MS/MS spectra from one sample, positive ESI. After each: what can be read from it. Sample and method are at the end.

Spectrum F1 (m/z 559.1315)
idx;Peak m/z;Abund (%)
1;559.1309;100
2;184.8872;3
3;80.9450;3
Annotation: Likely siloxane background ion. A better scan would help confirm this. Observed at 496 s.

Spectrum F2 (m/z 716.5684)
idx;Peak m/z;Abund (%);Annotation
1;698.5435;5;
2;536.4966;9;
3;519.4973;10;
4;518.4900;24;C34H64NO2+
5;506.4994;4;
6;446.8077;4;
7;310.8285;4;
8;282.2812;8;
9;265.2697;11;
10;264.2676;100;C18H34N+
11;252.2652;16;
12;226.9488;10;
13;216.9194;5;
14;184.8877;7;
Annotation: Tentatively the lipid HexCer 34:1;O3 (C40H77NO9, [M+H]+). A better scan would help confirm this. Observed at 571 s.

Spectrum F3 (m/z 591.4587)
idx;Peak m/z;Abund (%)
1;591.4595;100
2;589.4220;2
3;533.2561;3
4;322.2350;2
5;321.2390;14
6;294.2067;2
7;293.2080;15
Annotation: Best ion formula, uncertain: C34H64NaO6+. Observed at 489 s.

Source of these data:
Organism: Mus musculus
Mass spectrometer: maXis
Material: feces
Time: day 0
Sex: male
Health: healthy
Extract: 50% methanol
Treatment: Salmonella infection
Method: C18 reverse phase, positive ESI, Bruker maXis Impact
Title: SEED - Mouse Fecal Samples
Repository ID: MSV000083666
